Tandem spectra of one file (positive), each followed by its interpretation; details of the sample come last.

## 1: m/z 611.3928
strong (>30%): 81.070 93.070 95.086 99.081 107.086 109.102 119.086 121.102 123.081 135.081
Low-mass fragments fit 119.086 C9H11+, 109.102 C8H13+, 107.086 C8H11+, 95.086 C7H11+, 93.070 C7H9+. Eluted at 14.4 min.

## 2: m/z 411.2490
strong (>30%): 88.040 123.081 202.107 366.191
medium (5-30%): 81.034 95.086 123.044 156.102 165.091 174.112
Ranked ion formulas (unconfirmed): C21H35N2O6+ (100% of fragment height). Under C21H35N2O6+: peaks explained: 366.191 C19H28NO6+, 202.107 C9H16NO4+, 123.081 C8H11O+, 88.040 C3H6NO2+. Losses from the precursor: C2H7N to 366.191. Eluted at 14.5 min.

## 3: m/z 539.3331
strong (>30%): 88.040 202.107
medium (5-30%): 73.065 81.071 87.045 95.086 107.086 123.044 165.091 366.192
Ion formula probably C31H48NaO6+. This scan alone may not settle the call. Eluted at 14.5 min.

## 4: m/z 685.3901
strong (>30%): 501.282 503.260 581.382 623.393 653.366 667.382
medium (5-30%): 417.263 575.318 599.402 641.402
Losses from the precursor: CH4O to 653.366, CO2 to 641.402. Eluted at 14.5 min.

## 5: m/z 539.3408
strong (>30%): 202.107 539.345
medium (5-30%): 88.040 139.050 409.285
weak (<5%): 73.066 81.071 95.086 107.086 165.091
Low-mass fragments fit 139.050 C6H7N2O2+, 107.086 C8H11+, 95.086 C7H11+, 88.040 C3H6NO2+, 81.071 C6H9+. Eluted at 14.6 min.

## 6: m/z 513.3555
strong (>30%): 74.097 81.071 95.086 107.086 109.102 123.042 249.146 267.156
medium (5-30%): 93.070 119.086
Fragment formulas: 123.042 C5H8NaO2+, 95.086 C7H11+. Ion formula probably C30H50NaO5+. Confidence 0.69. Eluted at 14.6 min.

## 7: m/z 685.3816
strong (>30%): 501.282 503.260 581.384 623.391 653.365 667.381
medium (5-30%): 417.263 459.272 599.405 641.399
Not annotated. Eluted at 14.6 min.

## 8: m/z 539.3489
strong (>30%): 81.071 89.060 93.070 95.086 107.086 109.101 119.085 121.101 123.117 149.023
Ion C27H52N2NaO5S+, likely [M+Na]+ of C27H52N2O5S; structure open. Another ion of the same compound would help confirm this. Confidence 0.84. Eluted at 14.6 min.

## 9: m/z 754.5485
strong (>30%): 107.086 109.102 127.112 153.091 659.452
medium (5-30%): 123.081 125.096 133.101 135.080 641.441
Main product ions: 153.091 C9H13O2+, 127.112 C8H15O+, 109.102 C8H13+, 107.086 C8H11+. Ion formula probably C42H76NO10+. Confidence 0.59. Eluted at 14.7 min.

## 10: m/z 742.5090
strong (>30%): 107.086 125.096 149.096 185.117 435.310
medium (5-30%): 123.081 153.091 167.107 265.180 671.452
Tentatively Nigericin, COC1CC(CC2CCC(C)C(C(C)C(=O)O)O2)OC2(OC(C)(C3CCC(C)(C4OC(C5OC(O)(CO)C(C)CC5C)CC4C)O3)CC2C)C1C (C40H68O11, [M+NH4]+). Confidence 0.50. Eluted at 14.7 min.
Structure candidates for C40H68O11 [M+NH4]+, most likely first: Nigericin, COC1CC(CC2CCC(C)C(C(C)C(=O)O)O2)OC2(OC(C)(C3CCC(C)(C4OC(C5OC(O)(CO)C(C)CC5C)CC4C)O3)CC2C)C1C 0.50; Abierixin, COC1CC(CC(O)CCC(C)C=C(C)C(=O)O)OC2(OC(C)(C3CCC(C)(C4OC(C5OC(O)(CO)C(C)CC5C)CC4C)O3)CC2C)C1C 0.12; CC1CC(C)C(O)(CO)OC1C1CC(C)C(C2(C)CCC(C3(C)CC(C)C4(OC(CC5CCC(C)C(C(C)C(=O)O)O5)CC(CO)C4C)O3)O2)O1 0.04; none of these 0.34

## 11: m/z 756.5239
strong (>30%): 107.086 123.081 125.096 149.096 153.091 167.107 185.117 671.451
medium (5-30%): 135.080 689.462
Fragment formulas: 185.117 C10H17O3+, 153.091 C9H13O2+, 125.096 C8H13O+, 107.086 C8H11+. Ion C41H74NO11+, likely [M+NH4]+ of C41H70O11; structure open. Confidence 1.00. Eluted at 14.8 min.
Structure candidates for C41H70O11 [M+NH4]+, most likely first: COC1CC(CC2CCC(C)C(C(C)C(=O)O)O2)OC2(OC(C)(C3CCC(C)(C4OC(C5OC(CO)(OC)C(C)CC5C)CC4C)O3)CC2C)C1C 0.08; COCC1(O)OC(C2CC(C)C(C3(C)CCC(C4(C)CC(C)C5(OC(CC6CCC(C)C(C(C)C(=O)O)O6)CC(OC)C5C)O4)O3)O2)C(C)CC1C 0.04; COC(=O)C(C)C1OC(CC2CC(OC)C(C)C3(O2)OC(C)(C2CCC(C)(C4OC(C5OC(O)(CO)C(C)CC5C)CC4C)O2)CC3C)CCC1C (in silico) 0.04; COC1CC(CC(O)CCC(C)C=C(C)C(=O)O)OC2(OC(C)(C3CCC(C)(C4OC(C5OC(OC)(OC)C(C)CC5C)CC4C)O3)CC2C)C1C 0.04; none of these 0.80

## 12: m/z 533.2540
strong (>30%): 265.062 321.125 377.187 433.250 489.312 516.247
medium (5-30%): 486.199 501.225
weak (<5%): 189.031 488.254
Ion C33H33N4O3+, likely [M+H]+ of C33H32N4O3; structure open. Class: Tetrapyrroles and derivatives. This scan alone may not settle the call. Confidence 0.75. Eluted at 14.8 min.

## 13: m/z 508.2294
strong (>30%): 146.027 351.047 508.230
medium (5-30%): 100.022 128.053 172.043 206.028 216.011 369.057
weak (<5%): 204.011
Ranked ion formulas (unconfirmed): C25H38N3O4S2+ (88% of fragment height). Eluted at 14.8 min.

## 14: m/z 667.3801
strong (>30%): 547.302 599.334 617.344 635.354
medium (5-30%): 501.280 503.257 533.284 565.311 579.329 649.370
Losses from the precursor: H2O to 649.370. Eluted at 14.9 min.

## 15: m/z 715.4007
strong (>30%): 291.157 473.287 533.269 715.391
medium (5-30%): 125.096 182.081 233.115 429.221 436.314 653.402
Low-mass fragments fit 125.096 C8H13O+. Eluted at 14.9 min.

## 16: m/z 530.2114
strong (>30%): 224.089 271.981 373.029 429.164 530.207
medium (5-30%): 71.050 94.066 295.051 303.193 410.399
Low-mass fragments fit 94.066 C6H8N+. Eluted at 14.9 min.

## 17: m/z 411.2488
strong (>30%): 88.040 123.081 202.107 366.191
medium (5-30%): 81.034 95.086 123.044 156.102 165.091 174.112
Ranked ion formulas (unconfirmed): C21H35N2O6+ (98% of fragment height). Under C21H35N2O6+: peaks explained: 366.191 C19H28NO6+, 202.107 C9H16NO4+, 123.081 C8H11O+, 88.040 C3H6NO2+. Losses from the precursor: C2H7N to 366.191. Eluted at 14.9 min.

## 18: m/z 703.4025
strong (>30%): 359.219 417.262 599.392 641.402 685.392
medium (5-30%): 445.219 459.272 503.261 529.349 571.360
Losses from the precursor: H2O to 685.392. Eluted at 15.0 min.

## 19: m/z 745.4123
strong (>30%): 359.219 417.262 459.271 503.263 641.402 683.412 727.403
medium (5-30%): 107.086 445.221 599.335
Losses from the precursor: H2O to 727.403. Low-mass fragments fit 107.086 C8H11+. Eluted at 15.0 min.

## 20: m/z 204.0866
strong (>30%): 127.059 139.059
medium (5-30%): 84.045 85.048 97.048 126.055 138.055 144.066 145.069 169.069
Assigned ions: 138.055 C7H8NO2+, 84.045 C4H6NO+. Ion formula C8H14NO5+; adduct and structure open. Much of the strong signal is not assigned to this ion. Eluted at 15.0 min.

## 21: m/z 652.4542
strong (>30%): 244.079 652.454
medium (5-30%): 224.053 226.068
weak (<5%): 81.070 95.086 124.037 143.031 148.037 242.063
Ion C38H63NNaO6+, likely [M+Na]+ of C38H63NO6; structure open. Confidence 0.87. Eluted at 15.0 min.

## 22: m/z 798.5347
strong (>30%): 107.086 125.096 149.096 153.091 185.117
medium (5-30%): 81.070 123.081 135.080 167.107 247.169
[M+NH4]+ of C43H72O12; a weak lead is COC(=O)C(C)C1OC(CC2CC(OC)C(C)C3(O2)OC(C)(C2CCC(C)(C4OC(C5OC(O)(COC(C)=O)C(C)CC5C)CC4C)O2)CC3C)CCC1C or something close to it. Confidence 0.52. Eluted at 15.1 min.
Structure candidates for C43H72O12 [M+NH4]+, most likely first: COC(=O)C(C)C1OC(CC2CC(OC)C(C)C3(O2)OC(C)(C2CCC(C)(C4OC(C5OC(O)(COC(C)=O)C(C)CC5C)CC4C)O2)CC3C)CCC1C 0.27; COC1CC(CC2CCC(C)C(C(C)C(=O)O)O2)OC2(OC(C)(C3CCC(C)(C4OC(C5OC(COC(C)=O)(OC)C(C)CC5C)CC4C)O3)CC2C)C1C (in silico) 0.03; none of these 0.70

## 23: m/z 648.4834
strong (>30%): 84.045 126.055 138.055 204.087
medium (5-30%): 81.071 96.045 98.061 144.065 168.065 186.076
Assigned ions: 204.087 C8H14NO5+, 138.055 C7H8NO2+, 126.055 C6H8NO2+. Ion formula probably C38H66NO7+. Confidence 0.51. Eluted at 15.1 min.

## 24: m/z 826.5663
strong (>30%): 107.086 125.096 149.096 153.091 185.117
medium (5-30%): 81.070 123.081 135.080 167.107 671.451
Fragments: 185.117 C10H17O3+, 125.096 C8H13O+, 107.086 C8H11+. [M+NH4]+ of C45H76O12; a weak lead is COC1CC(CC2CCC(C)C(C(C)C(=O)O)O2)OC2(OC(C)(C3CCC(C)(C4OC(C5OC(COC(=O)C(C)C)(OC)C(C)CC5C)CC4C)O3)CC2C)C1C or something close to it. Confidence 0.51. Eluted at 15.1 min.
Structure candidates for C45H76O12 [M+NH4]+, most likely first: COC1CC(CC2CCC(C)C(C(C)C(=O)O)O2)OC2(OC(C)(C3CCC(C)(C4OC(C5OC(COC(=O)C(C)C)(OC)C(C)CC5C)CC4C)O3)CC2C)C1C 0.18; COC(=O)C(C)C1OC(CC2CC(OC)C(C)C3(O2)OC(C)(C2CCC(C)(C4OC(C5OC(O)(COC(=O)C(C)C)C(C)CC5C)CC4C)O2)CC3C)CCC1C (in silico) 0.03; none of these 0.79

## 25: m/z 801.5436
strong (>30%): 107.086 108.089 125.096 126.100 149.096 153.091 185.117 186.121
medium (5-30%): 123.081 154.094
Low-mass fragments fit 149.096 C10H13O+, 125.096 C8H13O+, 123.081 C8H11O+, 107.086 C8H11+. Eluted at 15.1 min.

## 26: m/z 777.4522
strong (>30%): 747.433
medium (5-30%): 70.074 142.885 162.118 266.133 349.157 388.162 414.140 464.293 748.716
Ion formula probably C41H70KO11+. Another ion of the same compound would help confirm this. Eluted at 15.2 min.

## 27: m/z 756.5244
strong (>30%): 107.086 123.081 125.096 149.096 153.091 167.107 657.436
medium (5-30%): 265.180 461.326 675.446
[M+NH4]+ of C41H70O11; a weak lead is COCC1(O)OC(C2CC(C)C(C3(C)CCC(C4(C)CC(C)C5(OC(CC6CCC(C)C(C(C)C(=O)O)O6)CC(OC)C5C)O4)O3)O2)C(C)CC1C or something close to it. Confidence 0.52. Eluted at 15.2 min.

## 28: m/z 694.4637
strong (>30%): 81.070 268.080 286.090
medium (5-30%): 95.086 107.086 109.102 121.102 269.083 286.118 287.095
Assigned ions: 286.090 C10H17NNaO7+, 81.070 C6H9+. Ion formula probably C40H65NNaO7+. Confidence 0.56. Eluted at 15.2 min.

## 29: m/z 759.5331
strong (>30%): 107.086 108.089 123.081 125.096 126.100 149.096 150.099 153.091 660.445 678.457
Low-mass fragments fit 149.096 C10H13O+, 125.096 C8H13O+, 123.081 C8H11O+, 107.086 C8H11+. Eluted at 15.2 min.

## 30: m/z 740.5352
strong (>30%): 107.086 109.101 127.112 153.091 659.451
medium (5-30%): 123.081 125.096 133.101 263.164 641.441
Low-mass fragments fit 127.112 C8H15O+, 125.096 C8H13O+, 123.081 C8H11O+, 109.101 C8H13+, 107.086 C8H11+. Eluted at 15.2 min.

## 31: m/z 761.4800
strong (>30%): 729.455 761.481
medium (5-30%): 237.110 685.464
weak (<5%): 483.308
Main product ions: 729.455 C40H66NaO10+, 685.464 C39H66NaO8+, 237.110 C11H18NaO4+. [M+Na]+ of C41H70O11; a weak lead is COC1CC(CC2CCC(C)C(C(C)C(=O)O)O2)OC2(OC(C)(C3CCC(C)(C4OC(C5OC(CO)(OC)C(C)CC5C)CC4C)O3)CC2C)C1C or something close to it. Confidence 0.51. Eluted at 15.2 min.
Structure candidates for C41H70O11 [M+Na]+, most likely first: COC1CC(CC2CCC(C)C(C(C)C(=O)O)O2)OC2(OC(C)(C3CCC(C)(C4OC(C5OC(CO)(OC)C(C)CC5C)CC4C)O3)CC2C)C1C 0.09; COC1CC(CC2CCC(C)C(C(C)C(=O)O)O2)OC2(OC(C)(C3CCC(C)(C4OC(C5OC(OC)(OC)C(C)CC5C)CC4C)O3)CC2C)C1C (in silico) 0.04; none of these 0.87

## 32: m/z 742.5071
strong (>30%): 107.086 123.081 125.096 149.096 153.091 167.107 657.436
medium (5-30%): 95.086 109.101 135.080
Tentatively Nigericin, COC1CC(CC2CCC(C)C(C(C)C(=O)O)O2)OC2(OC(C)(C3CCC(C)(C4OC(C5OC(O)(CO)C(C)CC5C)CC4C)O3)CC2C)C1C (C40H68O11, [M+NH4]+). Confidence 0.53. Eluted at 15.3 min.
Structure candidates for C40H68O11 [M+NH4]+, most likely first: Nigericin, COC1CC(CC2CCC(C)C(C(C)C(=O)O)O2)OC2(OC(C)(C3CCC(C)(C4OC(C5OC(O)(CO)C(C)CC5C)CC4C)O3)CC2C)C1C 0.53; Abierixin, COC1CC(CC(O)CCC(C)C=C(C)C(=O)O)OC2(OC(C)(C3CCC(C)(C4OC(C5OC(O)(CO)C(C)CC5C)CC4C)O3)CC2C)C1C 0.12; CC1CC(C)C(O)(CO)OC1C1CC(C)C(C2(C)CCC(C3(C)CC(C)C4(OC(CC5CCC(C)C(C(C)C(=O)O)O5)CC(CO)C4C)O3)O2)O1 0.04; none of these 0.31

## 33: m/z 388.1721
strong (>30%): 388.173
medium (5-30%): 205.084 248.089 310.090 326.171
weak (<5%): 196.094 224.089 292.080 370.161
Peaks explained: 292.080 C12H15NNaO6+, 224.089 C9H15NNaO4+, 205.084 C10H14NaO3+. Ion C19H27NNaO6+, likely [M+Na]+ of C19H27NO6; structure open. Eluted at 15.3 min.

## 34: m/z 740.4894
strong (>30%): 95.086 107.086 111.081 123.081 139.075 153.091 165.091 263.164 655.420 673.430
Ranked ion formulas (unconfirmed): C47H66NO6+ (90% of fragment height). Low-mass fragments fit 123.081 C8H11O+, 111.081 C7H11O+, 107.086 C8H11+, 95.086 C7H11+. Eluted at 15.3 min.

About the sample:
Organism or sample type: Streptomyces scabies
Mass spectrometer: Q Exactive
Genotype: knockout
Extract: methanol
Medium: YMS
Dataset: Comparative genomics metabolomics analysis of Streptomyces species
